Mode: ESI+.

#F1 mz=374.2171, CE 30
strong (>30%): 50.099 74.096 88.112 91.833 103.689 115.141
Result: Best ion formula, uncertain: C18H32NO7+. A better scan would help confirm this. Much of the strong signal is not assigned to this ion. The spectrum may be mixed. RT = 0.2 min

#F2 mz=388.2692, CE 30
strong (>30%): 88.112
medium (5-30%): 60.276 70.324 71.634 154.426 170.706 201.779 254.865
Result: Best ion formula, uncertain: C20H38NO6+. A better scan would help confirm this. Much of the strong signal is not assigned to this ion. The spectrum may be mixed. RT = 0.2 min

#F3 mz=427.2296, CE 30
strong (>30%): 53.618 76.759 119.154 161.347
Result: Best ion formula, uncertain: C20H36NaO8+. Another ion of the same compound would help confirm this. Much of the strong signal is not assigned to this ion. The spectrum may be mixed. RT = 0.2 min

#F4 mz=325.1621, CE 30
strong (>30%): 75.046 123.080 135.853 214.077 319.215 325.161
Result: Best ion formula, uncertain: C15H26NaO6+. Another ion of the same compound would help confirm this. Much of the strong signal is not assigned to this ion. The spectrum may be mixed. RT = 0.1 min

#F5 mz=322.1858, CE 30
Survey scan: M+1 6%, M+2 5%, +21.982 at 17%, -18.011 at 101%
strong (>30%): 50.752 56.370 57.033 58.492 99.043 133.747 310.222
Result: Best ion formula, uncertain: C14H28NO7+. Much of the strong signal is not assigned to this ion. RT = 0.2 min

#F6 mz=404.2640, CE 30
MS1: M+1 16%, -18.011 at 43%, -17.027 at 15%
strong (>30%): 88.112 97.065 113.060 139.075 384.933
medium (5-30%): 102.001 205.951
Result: Best ion formula, uncertain: C20H38NO7+. A better scan would help confirm this. RT = 0.1 min.
Assigned peaks: 139.075: C8H11O2+; 113.060: C6H9O2+; 97.065: C6H9O+; 88.112: C5H14N+

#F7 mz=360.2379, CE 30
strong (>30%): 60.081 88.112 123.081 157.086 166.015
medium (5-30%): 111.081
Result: Ion formula C18H34NO6+; adduct and structure open. A better scan would help confirm this. The spectrum may be mixed. RT = 0.1 min.
Assigned peaks: 157.086: C8H13O3+; 123.081: C8H11O+; 111.081: C7H11O+; 88.112: C5H14N+; 60.081: C3H10N+

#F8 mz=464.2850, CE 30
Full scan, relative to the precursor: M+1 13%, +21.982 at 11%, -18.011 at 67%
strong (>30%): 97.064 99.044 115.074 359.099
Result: Best ion formula, uncertain: C22H42NO9+. Another ion of the same compound would help confirm this. RT = 0.1 min.
Assigned peaks: 115.074: C6H11O2+; 99.044: C5H7O2+; 97.064: C6H9O+

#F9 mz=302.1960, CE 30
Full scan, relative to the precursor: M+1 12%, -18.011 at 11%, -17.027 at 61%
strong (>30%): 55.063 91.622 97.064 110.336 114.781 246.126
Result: Ion formula C15H28NO5+; adduct and structure open. Much of the strong signal is not assigned to this ion. RT = 0.1 min

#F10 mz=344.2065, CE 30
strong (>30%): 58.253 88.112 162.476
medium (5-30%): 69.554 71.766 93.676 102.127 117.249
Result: Best ion formula, uncertain: C17H30NO6+. A better scan would help confirm this. Much of the strong signal is not assigned to this ion. The spectrum may be mixed. RT = 0.2 min

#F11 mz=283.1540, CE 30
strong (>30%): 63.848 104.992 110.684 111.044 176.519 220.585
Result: Best ion formula, uncertain: C15H23O5+. Another ion of the same compound would help confirm this. Much of the strong signal is not assigned to this ion. The spectrum may be mixed. RT = 0.2 min

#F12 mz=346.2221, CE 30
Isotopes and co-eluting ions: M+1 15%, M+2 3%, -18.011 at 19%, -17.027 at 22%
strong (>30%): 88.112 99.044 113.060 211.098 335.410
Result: Best ion formula, uncertain: C17H32NO6+. A better scan would help confirm this. RT = 0.1 min.
Assigned peaks: 113.060: C6H9O2+; 99.044: C5H7O2+; 88.112: C5H14N+

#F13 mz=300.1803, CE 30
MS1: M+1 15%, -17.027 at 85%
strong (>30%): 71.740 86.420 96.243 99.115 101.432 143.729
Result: Best ion formula, uncertain: C15H26NO5+. A better scan would help confirm this. Much of the strong signal is not assigned to this ion. RT = 0.2 min

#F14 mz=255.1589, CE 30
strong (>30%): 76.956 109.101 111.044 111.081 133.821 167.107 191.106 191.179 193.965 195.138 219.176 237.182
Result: Ion formula C14H23O4+; adduct and structure open. A better scan would help confirm this. The spectrum may be mixed. RT = 0.2 min

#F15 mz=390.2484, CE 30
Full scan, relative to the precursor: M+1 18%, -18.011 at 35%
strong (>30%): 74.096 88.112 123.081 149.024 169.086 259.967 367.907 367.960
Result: Best ion formula, uncertain: C19H36NO7+. A better scan would help confirm this. RT = 0.1 min.
Assigned peaks: 169.086: C9H13O3+; 123.081: C8H11O+; 88.112: C5H14N+; 74.096: C4H12N+

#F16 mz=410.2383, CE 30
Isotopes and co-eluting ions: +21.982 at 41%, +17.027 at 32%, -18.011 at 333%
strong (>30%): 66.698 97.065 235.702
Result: Ion formula C18H36NO9+; adduct and structure open. Another ion of the same compound would help confirm this. Much of the strong signal is not assigned to this ion. RT = 0.2 min

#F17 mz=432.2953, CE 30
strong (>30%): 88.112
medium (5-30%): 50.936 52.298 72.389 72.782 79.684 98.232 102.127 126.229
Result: Best ion formula, uncertain: C22H42NO7+. Much of the strong signal is not assigned to this ion. The spectrum may be mixed. RT = 0.2 min

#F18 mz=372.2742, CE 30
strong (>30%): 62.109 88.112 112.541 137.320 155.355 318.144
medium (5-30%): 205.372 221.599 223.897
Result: Best ion formula, uncertain: C20H38NO5+. Much of the strong signal is not assigned to this ion. The spectrum may be mixed. RT = 0.2 min

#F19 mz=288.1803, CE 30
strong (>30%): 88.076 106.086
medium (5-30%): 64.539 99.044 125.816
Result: Ion formula C14H26NO5+; adduct and structure open. The spectrum may be mixed. RT = 0.2 min.
Assigned peaks: 106.086: C4H12NO2+; 99.044: C5H7O2+; 88.076: C4H10NO+

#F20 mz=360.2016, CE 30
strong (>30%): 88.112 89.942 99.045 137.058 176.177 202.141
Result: Best ion formula, uncertain: C17H30NO7+. A better scan would help confirm this. The spectrum may be mixed. RT = 0.2 min

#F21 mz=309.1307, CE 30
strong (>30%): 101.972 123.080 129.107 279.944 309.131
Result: Ion formula C14H22NaO6+; adduct and structure open. Another ion of the same compound would help confirm this. The spectrum may be mixed. RT = 0.2 min

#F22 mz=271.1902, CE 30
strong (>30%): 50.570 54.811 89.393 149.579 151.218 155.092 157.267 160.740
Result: Best ion formula, uncertain: C15H27O4+. A better scan would help confirm this. Much of the strong signal is not assigned to this ion. The spectrum may be mixed. RT = 0.1 min

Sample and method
Species: Caenorhabditis elegans
Mass spectrometer: Thermo Orbitrap ID-X Tribrid
Sample: genotype: osm-8(dr170) mutant; time: day 1 adult; medium: NGM plates with OP50, 51 mM NaCl; method: positive mode lipidomics, C18; material: whole worms (day 1 adults); chromatography: Reversed phase; Thermo Accucore Vanquish C18+ UHPLC (100 x 2.1mm, 1.5um)
Title: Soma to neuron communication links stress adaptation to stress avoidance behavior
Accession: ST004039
